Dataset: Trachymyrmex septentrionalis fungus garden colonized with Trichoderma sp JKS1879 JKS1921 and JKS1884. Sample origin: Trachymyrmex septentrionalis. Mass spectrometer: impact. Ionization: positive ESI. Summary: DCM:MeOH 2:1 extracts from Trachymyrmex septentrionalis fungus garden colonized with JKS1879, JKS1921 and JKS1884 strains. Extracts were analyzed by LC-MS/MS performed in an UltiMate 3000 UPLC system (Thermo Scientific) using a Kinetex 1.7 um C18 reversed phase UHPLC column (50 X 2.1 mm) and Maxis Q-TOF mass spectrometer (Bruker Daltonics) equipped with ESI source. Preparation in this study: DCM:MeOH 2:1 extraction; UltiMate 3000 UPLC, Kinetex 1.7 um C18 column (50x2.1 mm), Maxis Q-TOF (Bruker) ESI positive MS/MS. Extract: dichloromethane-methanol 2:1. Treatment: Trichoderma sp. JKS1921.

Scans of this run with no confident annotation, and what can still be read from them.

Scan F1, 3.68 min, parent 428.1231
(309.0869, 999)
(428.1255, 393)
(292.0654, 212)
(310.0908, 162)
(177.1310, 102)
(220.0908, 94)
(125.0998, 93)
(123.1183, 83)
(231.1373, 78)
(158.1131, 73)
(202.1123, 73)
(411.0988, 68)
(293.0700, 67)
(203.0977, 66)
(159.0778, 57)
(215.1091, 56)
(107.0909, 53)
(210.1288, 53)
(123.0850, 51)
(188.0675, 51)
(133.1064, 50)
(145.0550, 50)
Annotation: Small ions: 123.1183 C9H15+. Formula candidates: C19H23N3NaO5S+ (score 0.11, explains 88%).

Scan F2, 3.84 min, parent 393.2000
(234.1133, 999) C13H16NO3+ (C7H13NO3 lost)
(178.0520, 434) C9H8NO3+
(166.0513, 169) C8H8NO3+
(235.1145, 107)
(179.0529, 61)
Annotation: Ion C20H29N2O6+, likely [M+H]+ of C20H28N2O6; structure open.

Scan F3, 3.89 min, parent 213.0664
(185.0724, 999) C11H9N2O+ (CO lost)
(213.0665, 822) C12H9N2O2+ precursor
(186.0718, 181)
(186.0592, 171)
(158.0634, 82)
Annotation: Likely 2-Amino-3H-phenoxazin-3-one, Nc1cc2nc3ccccc3oc-2cc1=O (C12H8N2O2, [M+H]+). This scan alone may not settle the call.
Possible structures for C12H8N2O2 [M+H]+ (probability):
- 2-Amino-3H-phenoxazin-3-one, Nc1cc2nc3ccccc3oc-2cc1=O (79%)
- none of these (21%)

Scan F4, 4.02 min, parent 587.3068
(213.1231, 999) C10H17N2O3+
(234.1140, 792) C13H16NO3+
(262.1085, 244) C14H16NO4+
(235.1158, 132)
(116.0742, 72)
(178.0492, 57)
(214.1230, 55) C14H16NO+
(232.0997, 54) C13H14NO3+
Annotation: Best ion formula, uncertain: C30H43N4O8+. Another ion of the same compound would help confirm this.

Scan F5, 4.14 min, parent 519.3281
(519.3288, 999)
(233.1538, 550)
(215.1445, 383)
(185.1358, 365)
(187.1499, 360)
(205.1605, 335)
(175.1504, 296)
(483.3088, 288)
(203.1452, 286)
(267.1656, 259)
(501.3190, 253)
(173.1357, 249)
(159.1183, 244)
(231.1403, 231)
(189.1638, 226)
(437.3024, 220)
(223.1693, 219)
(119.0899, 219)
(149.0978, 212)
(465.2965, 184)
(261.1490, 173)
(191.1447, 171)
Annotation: Neutral losses: H2O to 501.3190, 2 H2O to 483.3088. Small ions: 159.1183 C12H15+, 149.0978 C10H13O+. Formula candidates: C29H47N2O4S+ (score 0.13, explains 100%).

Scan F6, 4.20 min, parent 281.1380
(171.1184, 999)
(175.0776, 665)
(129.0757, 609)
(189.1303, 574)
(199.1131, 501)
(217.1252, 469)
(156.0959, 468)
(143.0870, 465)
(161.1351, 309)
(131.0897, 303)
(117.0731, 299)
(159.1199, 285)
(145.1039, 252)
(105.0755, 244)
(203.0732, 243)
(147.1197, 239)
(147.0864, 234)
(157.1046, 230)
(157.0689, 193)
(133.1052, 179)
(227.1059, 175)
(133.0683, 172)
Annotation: Composition C15H21O5+; not identified further. This scan alone may not settle the call.

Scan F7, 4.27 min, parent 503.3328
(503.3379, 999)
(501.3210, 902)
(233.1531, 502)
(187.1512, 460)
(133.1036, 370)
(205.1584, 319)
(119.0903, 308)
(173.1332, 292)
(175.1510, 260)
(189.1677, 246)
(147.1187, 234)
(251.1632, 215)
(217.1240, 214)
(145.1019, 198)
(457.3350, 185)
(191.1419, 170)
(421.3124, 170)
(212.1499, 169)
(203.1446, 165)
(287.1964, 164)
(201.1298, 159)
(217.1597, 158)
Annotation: Best ion formula, uncertain: C30H47O6+.

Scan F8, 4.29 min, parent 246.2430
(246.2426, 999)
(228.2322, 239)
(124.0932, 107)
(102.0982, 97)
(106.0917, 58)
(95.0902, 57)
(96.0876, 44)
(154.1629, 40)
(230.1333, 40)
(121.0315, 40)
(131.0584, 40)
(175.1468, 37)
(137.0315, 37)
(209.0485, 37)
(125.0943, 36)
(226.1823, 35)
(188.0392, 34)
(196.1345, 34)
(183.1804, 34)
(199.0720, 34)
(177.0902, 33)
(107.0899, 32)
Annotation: Best ion formula, uncertain: C14H32NO2+.
